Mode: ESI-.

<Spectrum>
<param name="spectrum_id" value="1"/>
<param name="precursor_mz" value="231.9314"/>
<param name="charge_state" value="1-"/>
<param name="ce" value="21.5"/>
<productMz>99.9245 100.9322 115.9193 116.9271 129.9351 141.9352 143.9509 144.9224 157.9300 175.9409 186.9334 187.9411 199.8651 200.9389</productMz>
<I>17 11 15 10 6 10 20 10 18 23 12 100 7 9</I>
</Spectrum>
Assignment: Likely inorganic or metal-containing ion. (p = 0.80). tR 37.2 min.

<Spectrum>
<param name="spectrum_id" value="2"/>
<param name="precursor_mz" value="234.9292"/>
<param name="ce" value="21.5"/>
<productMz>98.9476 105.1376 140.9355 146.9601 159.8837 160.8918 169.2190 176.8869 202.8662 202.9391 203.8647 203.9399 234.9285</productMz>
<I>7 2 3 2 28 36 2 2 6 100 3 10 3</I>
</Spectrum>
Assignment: Likely inorganic or metal-containing ion. (p = 0.80). tR 37.1 min.

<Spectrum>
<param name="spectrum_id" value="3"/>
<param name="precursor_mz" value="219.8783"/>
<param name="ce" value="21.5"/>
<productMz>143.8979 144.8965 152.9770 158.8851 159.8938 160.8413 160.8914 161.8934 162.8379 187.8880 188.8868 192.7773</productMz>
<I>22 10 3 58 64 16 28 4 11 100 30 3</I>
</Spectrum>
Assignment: Likely inorganic or metal-containing ion. (p = 0.80). tR 37.2 min.

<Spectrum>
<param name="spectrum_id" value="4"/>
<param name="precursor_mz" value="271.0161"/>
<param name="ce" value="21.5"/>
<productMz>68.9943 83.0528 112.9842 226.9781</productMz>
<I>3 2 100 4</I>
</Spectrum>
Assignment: Likely inorganic or metal-containing ion. (p = 0.80). tR 37.2 min.

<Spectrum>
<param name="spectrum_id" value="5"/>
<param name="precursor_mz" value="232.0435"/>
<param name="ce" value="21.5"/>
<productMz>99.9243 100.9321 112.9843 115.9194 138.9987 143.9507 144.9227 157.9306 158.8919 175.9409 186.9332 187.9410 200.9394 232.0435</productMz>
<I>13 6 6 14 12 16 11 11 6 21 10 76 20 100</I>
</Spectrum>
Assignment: Likely inorganic or metal-containing ion. (p = 0.80) The spectrum may be mixed. tR 37.3 min.

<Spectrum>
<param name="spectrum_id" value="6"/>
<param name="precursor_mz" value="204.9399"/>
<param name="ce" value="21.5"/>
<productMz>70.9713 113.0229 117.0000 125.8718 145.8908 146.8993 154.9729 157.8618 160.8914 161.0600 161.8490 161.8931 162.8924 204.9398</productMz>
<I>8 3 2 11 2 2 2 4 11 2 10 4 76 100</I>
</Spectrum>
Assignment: Likely inorganic or metal-containing ion. (p = 0.80). tR 37.2 min.

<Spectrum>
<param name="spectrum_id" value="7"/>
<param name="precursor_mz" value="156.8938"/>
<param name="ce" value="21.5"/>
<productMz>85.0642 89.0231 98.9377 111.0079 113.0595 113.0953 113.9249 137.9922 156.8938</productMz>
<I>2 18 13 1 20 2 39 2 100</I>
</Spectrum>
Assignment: Likely inorganic or metal-containing ion. (p = 0.80) The spectrum may be mixed. tR 37.1 min.

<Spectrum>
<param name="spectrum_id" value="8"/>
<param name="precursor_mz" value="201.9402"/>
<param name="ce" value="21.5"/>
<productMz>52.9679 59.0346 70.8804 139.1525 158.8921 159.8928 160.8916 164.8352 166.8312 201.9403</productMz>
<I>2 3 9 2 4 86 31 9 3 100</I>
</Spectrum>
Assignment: Likely inorganic or metal-containing ion. (p = 0.80). tR 37.2 min.

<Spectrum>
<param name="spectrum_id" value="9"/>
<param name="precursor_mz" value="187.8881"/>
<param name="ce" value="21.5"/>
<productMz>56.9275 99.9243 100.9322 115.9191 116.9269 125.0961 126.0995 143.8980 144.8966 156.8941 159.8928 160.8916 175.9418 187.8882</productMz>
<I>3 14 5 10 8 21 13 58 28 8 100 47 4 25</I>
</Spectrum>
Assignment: Likely inorganic or metal-containing ion. (p = 0.80). tR 37.2 min.

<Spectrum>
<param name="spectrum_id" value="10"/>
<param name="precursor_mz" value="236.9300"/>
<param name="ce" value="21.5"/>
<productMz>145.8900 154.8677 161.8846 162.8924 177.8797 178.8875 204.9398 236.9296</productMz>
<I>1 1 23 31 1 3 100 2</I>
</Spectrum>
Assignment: Likely inorganic or metal-containing ion. (p = 0.80). tR 37.1 min.

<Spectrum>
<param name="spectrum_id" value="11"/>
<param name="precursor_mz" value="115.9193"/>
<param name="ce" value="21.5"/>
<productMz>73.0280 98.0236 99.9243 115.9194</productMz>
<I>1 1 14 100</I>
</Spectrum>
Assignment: Likely inorganic or metal-containing ion. (p = 0.80). tR 37.3 min.

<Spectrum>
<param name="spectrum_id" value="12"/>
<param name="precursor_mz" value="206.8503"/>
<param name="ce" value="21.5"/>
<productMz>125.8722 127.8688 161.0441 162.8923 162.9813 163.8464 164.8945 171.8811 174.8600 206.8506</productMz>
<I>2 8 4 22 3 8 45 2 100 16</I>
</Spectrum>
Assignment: Likely inorganic or metal-containing ion. (p = 0.80) The spectrum may be mixed. tR 37.2 min.

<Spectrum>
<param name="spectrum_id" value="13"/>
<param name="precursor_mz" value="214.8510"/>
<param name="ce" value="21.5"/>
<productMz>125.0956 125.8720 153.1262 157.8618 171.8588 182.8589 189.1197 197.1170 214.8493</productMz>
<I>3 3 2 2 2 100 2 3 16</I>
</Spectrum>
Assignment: Likely inorganic or metal-containing ion. A better scan would help confirm this. (p = 0.78) The spectrum may be mixed. tR 37.2 min.

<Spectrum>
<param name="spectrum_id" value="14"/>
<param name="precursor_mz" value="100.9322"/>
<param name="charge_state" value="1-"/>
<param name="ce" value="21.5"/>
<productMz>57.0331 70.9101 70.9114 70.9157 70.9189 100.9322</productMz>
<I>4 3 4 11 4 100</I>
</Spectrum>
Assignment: Likely inorganic or metal-containing ion. (p = 0.80). tR 37.2 min.

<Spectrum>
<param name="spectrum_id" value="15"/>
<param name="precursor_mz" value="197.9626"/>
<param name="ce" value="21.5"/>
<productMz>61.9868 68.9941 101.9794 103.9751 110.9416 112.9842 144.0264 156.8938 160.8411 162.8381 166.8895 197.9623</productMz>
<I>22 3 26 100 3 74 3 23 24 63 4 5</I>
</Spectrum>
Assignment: Likely inorganic or metal-containing ion. (p = 0.80) The spectrum may be mixed. tR 37.2 min.

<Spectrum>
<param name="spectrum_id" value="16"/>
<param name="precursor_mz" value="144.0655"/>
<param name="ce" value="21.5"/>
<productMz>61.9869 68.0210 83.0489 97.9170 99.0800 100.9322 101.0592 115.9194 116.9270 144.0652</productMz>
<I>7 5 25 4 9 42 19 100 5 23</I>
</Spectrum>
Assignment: Likely inorganic or metal-containing ion. (p = 0.80). tR 37.1 min.

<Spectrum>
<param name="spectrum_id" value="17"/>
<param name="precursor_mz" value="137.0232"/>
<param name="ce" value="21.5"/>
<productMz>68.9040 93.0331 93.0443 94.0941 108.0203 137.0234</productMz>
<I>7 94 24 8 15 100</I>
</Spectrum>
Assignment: Neutral losses: CO2 to 93.0331. No formula scored well. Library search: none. tR 37.2 min.

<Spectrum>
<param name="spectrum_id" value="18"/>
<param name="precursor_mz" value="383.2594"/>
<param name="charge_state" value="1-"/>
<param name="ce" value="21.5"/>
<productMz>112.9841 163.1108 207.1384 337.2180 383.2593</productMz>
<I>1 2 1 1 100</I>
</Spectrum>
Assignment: Neutral losses: C2H6O to 337.2180. Fragment formulas: 337.2180 C23H29O2-, 207.1384 C13H19O2-. C25H35O3-; most likely C25H36O3 as [M-H]-. No structure assigned. tR 37.3 min.

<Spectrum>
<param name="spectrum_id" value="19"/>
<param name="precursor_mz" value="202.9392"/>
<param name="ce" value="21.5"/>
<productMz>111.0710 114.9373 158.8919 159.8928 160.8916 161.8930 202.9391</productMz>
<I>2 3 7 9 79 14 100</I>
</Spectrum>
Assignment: Likely inorganic or metal-containing ion. (p = 0.80). tR 37.2 min.

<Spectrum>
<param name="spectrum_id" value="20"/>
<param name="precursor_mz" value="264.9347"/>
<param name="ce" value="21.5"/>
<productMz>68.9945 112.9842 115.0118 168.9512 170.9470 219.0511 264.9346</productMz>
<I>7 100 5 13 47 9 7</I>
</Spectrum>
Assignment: Likely inorganic or metal-containing ion. (p = 0.80). tR 37.2 min.

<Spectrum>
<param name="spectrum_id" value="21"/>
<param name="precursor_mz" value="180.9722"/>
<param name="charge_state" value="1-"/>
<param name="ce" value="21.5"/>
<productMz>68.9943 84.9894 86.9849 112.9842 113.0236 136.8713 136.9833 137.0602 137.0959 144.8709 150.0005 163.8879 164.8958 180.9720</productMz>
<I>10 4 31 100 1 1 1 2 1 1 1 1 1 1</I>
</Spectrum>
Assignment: Likely inorganic or metal-containing ion. (p = 0.80). tR 37.3 min.

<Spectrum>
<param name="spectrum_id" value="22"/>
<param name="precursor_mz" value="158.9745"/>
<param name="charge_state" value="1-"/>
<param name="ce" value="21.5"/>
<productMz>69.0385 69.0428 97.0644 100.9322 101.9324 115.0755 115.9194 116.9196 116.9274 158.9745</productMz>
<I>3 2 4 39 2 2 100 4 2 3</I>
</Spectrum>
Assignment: Likely inorganic or metal-containing ion. (p = 0.80). tR 37.2 min.

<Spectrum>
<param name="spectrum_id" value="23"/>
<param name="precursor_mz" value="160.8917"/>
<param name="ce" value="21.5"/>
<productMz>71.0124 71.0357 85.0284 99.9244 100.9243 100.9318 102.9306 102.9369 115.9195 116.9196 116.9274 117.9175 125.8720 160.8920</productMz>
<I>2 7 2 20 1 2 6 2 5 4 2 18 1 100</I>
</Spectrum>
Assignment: Likely inorganic or metal-containing ion. (p = 0.80) The spectrum may be mixed. tR 37.1 min.

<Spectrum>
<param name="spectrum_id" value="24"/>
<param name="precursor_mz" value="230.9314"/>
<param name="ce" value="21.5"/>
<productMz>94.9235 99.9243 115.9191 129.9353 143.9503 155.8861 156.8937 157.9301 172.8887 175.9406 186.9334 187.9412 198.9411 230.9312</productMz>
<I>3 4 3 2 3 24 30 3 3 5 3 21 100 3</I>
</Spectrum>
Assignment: Likely inorganic or metal-containing ion. (p = 0.80). tR 37.2 min.

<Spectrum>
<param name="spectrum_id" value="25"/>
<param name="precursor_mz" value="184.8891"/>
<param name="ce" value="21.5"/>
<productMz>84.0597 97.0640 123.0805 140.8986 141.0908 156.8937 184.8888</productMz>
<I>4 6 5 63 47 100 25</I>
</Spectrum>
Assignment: Neutral losses: CO to 156.8937, CO2 to 140.8986. No formula scored well. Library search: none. The spectrum may be mixed. tR 37.2 min.

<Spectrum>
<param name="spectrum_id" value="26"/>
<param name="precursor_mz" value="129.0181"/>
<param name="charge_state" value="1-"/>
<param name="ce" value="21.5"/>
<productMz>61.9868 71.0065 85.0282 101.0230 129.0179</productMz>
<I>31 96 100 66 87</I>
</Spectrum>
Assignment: Likely inorganic or metal-containing ion. A better scan would help confirm this. (p = 0.78) The spectrum may be mixed. tR 37.1 min.

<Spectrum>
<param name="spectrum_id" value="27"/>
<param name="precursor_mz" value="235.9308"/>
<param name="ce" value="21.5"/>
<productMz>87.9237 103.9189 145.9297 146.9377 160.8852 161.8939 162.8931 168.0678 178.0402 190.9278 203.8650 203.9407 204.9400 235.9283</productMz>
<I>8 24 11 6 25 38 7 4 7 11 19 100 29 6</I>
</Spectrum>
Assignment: Likely inorganic or metal-containing ion. (p = 0.80) The spectrum may be mixed. tR 37.2 min.

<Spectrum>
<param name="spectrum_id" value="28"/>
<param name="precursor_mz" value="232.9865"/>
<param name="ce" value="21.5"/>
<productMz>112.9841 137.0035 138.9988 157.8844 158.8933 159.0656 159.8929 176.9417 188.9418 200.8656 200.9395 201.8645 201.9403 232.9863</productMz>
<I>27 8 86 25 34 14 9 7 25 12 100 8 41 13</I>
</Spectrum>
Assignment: Likely inorganic or metal-containing ion. (p = 0.80) The spectrum may be mixed. tR 37.1 min.

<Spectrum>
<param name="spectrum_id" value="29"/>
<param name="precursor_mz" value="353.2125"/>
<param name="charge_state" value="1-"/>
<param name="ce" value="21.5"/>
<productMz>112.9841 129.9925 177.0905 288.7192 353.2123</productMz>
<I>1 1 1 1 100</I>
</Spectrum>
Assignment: Tentative composition C23H29O3-. A better scan would help confirm this. tR 37.2 min.

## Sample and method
Organism: Solanum lycopersicum
Acquired on: Thermo Q Exactive Plus Orbitrap
Treatment: control (no waterlogging)
Extract: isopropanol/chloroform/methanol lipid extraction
Material: roots
Strain: Moneymaker
Method: C30 reversed phase, negative mode
This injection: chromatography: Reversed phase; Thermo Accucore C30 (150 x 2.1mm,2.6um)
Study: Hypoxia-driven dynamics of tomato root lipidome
